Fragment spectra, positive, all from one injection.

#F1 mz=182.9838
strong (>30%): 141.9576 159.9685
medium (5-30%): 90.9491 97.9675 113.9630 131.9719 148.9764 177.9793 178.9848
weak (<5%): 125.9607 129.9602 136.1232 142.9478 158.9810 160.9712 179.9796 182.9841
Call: Likely inorganic or metal-containing ion. It comes off at 0.3 min.

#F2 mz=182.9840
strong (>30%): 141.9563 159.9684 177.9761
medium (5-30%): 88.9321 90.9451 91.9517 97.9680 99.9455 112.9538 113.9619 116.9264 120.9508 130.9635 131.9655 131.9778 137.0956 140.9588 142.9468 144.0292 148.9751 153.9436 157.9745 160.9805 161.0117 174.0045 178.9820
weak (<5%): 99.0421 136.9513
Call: Likely inorganic or metal-containing ion. It comes off at 1.0 min.

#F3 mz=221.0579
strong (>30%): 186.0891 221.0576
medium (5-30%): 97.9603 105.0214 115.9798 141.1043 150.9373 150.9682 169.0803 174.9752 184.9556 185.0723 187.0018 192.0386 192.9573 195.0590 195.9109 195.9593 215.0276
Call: Composition C10H10ClN4+; not identified further. This scan alone may not settle the call. Some main peaks are unassigned, so the spectrum may be mixed. It comes off at 1.1 min.

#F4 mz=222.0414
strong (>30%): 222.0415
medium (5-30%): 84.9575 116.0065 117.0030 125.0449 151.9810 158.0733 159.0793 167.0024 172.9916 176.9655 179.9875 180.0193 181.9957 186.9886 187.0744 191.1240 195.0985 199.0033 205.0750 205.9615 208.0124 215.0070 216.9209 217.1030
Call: Ion formula probably C10H9ClN3O+. This scan alone may not settle the call. It comes off at 1.7 min.

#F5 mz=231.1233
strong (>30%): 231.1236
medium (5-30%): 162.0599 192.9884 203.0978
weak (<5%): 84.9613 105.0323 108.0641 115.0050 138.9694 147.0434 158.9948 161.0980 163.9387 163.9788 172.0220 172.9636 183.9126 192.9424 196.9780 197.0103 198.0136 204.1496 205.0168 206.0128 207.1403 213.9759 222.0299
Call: Ion formula probably C12H15N4O+. This scan alone may not settle the call. It comes off at 1.7 min.

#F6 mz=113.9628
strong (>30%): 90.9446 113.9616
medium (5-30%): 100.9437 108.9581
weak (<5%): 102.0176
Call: Probably not a sample metabolite as such: iron adduct ion, FeC2H4NO+. This scan alone may not settle the call. It comes off at 1.9 min.

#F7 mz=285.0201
strong (>30%): 156.0109 [C6H6NO2S+ (piece *S(=O)(=O)c1ccc(N)cc1)] 285.0209 [precursor]
medium (5-30%): 108.0436 [C6H6NO+]
weak (<5%): 92.0495
Call: Likely Sulfachloropyridazine, Nc1ccc(S(=O)(=O)Nc2ccc(Cl)nn2)cc1 (C10H9ClN4O2S, [M+H]+). Class: Benzene and substituted derivatives. It comes off at 2.2 min.
Structure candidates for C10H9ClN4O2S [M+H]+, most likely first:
  Sulfachloropyridazine, Nc1ccc(S(=O)(=O)Nc2ccc(Cl)nn2)cc1, p=89%
  Sulfaclozine, Nc1ccc(S(=O)(=O)Nc2cncc(Cl)n2)cc1, p=4%
  something else, p=7%

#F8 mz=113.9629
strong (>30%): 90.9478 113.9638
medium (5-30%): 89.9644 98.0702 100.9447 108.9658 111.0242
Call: Likely inorganic or metal-containing ion. This scan alone may not settle the call. It comes off at 2.5 min.

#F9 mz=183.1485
strong (>30%): 141.9571 156.1377 [C9H18NO+] 183.1485 [precursor]
medium (5-30%): 97.9907 108.9579 112.9502 113.9737 126.9558 142.0910 142.9678 157.1433 159.9643 161.9631 174.0075
weak (<5%): 123.0819 132.9395 162.0052 163.1231 177.9818 180.0209
Call: Ion C10H19N2O+, likely [M+H]+ of C10H18N2O; structure open. This scan alone may not settle the call. It comes off at 2.9 min.

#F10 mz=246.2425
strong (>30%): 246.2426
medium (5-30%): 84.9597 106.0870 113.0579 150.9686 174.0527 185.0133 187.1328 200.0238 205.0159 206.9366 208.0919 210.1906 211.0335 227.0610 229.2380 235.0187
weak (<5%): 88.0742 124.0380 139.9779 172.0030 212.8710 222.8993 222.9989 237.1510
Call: Ion formula probably C14H32NO2+. It comes off at 4.2 min.

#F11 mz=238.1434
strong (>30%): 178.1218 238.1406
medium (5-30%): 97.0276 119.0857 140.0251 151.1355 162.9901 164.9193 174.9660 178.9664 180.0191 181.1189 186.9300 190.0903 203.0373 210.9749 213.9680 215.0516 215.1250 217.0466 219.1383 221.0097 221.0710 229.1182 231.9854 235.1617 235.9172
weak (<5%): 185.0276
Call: Neutral losses: C2H4O2 to 178.1218. It comes off at 4.7 min.

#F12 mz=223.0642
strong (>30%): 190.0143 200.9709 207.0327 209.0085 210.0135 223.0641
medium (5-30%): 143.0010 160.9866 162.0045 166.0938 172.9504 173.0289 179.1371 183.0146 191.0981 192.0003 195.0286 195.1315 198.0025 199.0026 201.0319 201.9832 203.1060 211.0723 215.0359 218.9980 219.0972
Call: Likely siloxane background ion. This scan alone may not settle the call. It comes off at 4.8 min.

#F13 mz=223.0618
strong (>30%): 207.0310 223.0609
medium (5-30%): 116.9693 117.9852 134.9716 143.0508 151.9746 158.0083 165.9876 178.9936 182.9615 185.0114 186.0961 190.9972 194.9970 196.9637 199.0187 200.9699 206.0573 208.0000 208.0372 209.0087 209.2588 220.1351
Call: Likely siloxane background ion. This scan alone may not settle the call. It comes off at 4.8 min.

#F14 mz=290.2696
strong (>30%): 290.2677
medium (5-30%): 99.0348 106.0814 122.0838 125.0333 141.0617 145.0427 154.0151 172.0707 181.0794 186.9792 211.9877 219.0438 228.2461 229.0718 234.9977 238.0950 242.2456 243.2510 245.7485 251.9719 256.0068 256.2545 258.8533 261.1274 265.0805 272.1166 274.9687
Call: Ion formula probably C16H36NO3+. This scan alone may not settle the call. It comes off at 5.5 min.

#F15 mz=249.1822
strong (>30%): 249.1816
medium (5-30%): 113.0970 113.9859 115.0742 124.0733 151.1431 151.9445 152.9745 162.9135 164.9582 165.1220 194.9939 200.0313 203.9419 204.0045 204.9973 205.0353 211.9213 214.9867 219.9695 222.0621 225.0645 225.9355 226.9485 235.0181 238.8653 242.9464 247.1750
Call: Unassigned. It comes off at 6.0 min.

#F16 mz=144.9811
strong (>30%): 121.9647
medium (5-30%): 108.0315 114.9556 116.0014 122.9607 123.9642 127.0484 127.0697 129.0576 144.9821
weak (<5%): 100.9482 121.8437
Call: Ion formula probably C2H7ClO3P+. This scan alone may not settle the call. Some main peaks are unassigned, so the spectrum may be mixed. It comes off at 8.5 min.

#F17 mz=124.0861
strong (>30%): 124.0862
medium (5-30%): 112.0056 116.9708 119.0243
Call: Ion formula probably C6H10N3+. This scan alone may not settle the call. It comes off at 9.2 min.

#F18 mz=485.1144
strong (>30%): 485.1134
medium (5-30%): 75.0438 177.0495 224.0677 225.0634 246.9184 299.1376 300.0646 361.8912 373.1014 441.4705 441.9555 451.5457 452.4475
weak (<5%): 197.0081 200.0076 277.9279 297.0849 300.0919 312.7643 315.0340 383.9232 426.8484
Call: Ion formula probably C23H21F3N2NaO3S+. Another ion of the same compound would help confirm this. It comes off at 9.2 min.

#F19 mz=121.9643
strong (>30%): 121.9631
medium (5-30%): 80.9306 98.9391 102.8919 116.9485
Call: Likely inorganic or metal-containing ion. It comes off at 9.6 min.

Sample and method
Instrument: maXis 4G
Run type: blank
Title: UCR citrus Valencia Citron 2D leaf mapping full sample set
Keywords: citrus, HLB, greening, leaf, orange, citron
